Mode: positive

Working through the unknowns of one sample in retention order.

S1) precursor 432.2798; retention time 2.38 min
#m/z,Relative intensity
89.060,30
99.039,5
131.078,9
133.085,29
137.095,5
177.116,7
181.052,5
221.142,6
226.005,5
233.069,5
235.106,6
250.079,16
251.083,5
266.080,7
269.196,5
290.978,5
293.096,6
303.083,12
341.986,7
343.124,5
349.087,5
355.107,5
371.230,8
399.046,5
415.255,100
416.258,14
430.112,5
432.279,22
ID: Ion formula probably C18H42NO10+. This ion alone may not settle the call.

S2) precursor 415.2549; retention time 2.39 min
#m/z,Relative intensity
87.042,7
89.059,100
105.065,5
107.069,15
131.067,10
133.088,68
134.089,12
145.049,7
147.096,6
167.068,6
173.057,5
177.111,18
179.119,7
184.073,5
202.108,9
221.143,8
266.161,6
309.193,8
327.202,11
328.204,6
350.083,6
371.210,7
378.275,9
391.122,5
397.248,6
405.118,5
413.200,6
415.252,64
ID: Likely Nonaethylene glycol, OCCOCCOCCOCCOCCOCCOCCOCCOCCO (C18H38O10, [M+H]+).

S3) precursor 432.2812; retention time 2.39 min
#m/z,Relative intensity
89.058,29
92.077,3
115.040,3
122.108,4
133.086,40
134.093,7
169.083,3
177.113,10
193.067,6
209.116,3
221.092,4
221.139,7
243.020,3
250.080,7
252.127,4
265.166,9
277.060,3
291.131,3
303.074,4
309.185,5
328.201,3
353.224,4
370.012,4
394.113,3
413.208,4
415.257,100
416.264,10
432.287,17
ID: Ion formula probably C18H42NO10+. This ion alone may not settle the call.

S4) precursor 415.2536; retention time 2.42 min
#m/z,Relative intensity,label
85.027,8,
87.040,7,
89.059,66,C4H9O2+ from *CCOCCO
133.086,100,C6H13O3+ from *CCOCCOCCO
134.089,14,
153.094,5,
167.063,6,
175.091,8,
177.114,63,
202.077,10,
219.118,7,
221.142,27,
237.011,7,
240.116,6,
241.116,6,
243.090,9,
249.066,6,
283.174,9,C12H27O7+ from *OCCOCCOCCOCCOCCOCCO
309.023,8,
327.210,8,
345.211,7,
361.200,7,
362.170,7,
371.231,9,
377.015,6,
413.115,6,
413.331,10,
415.253,54,C18H39O10+ precursor
ID: Likely Nonaethylene glycol, OCCOCCOCCOCCOCCOCCOCCOCCOCCO (C18H38O10, [M+H]+). A better scan would help confirm this.
Ranked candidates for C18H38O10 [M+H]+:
Nonaethylene glycol, OCCOCCOCCOCCOCCOCCOCCOCCOCCO: 0.77
OCCOCCOCCOCC(COCCO)COCCOCCOCCO: 0.03
other: 0.20

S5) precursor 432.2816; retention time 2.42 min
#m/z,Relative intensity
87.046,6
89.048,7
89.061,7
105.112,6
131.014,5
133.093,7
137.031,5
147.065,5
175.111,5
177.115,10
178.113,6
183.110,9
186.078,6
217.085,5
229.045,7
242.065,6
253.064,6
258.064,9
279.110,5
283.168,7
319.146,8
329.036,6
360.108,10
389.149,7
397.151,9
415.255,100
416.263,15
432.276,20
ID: Ion formula probably C18H42NO10+. A better scan would help confirm this.

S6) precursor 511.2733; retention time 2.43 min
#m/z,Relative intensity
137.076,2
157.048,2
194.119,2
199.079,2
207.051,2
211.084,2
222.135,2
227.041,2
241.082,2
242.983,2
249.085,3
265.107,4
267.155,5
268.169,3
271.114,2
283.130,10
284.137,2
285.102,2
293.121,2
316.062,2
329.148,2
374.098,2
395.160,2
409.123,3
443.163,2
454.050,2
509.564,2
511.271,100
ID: Ion formula probably C21H44NaO12+. This ion alone may not settle the call.

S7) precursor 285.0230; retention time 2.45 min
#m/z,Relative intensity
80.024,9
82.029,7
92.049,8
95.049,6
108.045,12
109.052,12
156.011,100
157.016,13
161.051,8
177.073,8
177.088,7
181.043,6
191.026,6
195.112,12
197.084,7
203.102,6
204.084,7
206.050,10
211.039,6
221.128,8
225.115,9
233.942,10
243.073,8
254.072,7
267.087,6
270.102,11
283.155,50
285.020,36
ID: Ion formula probably C11H9O9+. May be an in-source fragment. Much of the strong signal is not assigned to this ion.

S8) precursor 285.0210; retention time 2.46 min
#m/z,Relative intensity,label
83.084,7,
92.047,4,
93.068,7,
108.044,41,C6H6NO+ (loss of C4H4ClN3OS)
110.075,5,
138.026,4,
147.117,4,
156.011,100,C6H6NO2S+ (loss of C4H4ClN3)
156.979,4,C5H2ClN2O2+ (loss of C5H8N2S)
157.014,9,
159.064,7,
161.056,4,
163.024,6,
185.049,5,C6H9N4OS+ (loss of C4HClO)
187.058,4,
197.080,4,
205.090,5,
211.098,6,
221.225,5,
226.060,7,
227.110,7,
235.082,7,
247.235,5,
263.078,5,
265.139,7,
283.117,7,
283.153,39,
285.020,58,C10H10ClN4O2S+ precursor
ID: Tentatively Sulfachloropyridazine, Nc1ccc(S(=O)(=O)Nc2ccc(Cl)nn2)cc1 (C10H9ClN4O2S, [M+H]+). Class: Benzene and substituted derivatives. A better scan would help confirm this.
Ranked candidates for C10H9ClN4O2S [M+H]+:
Sulfachloropyridazine, Nc1ccc(S(=O)(=O)Nc2ccc(Cl)nn2)cc1: 0.54
Sulfaclozine, Nc1ccc(S(=O)(=O)Nc2cncc(Cl)n2)cc1: 0.31
sulfachlorpyrazine, Nc1ccc(S(=O)(=O)Nc2cnc(Cl)cn2)cc1: 0.03
other: 0.12
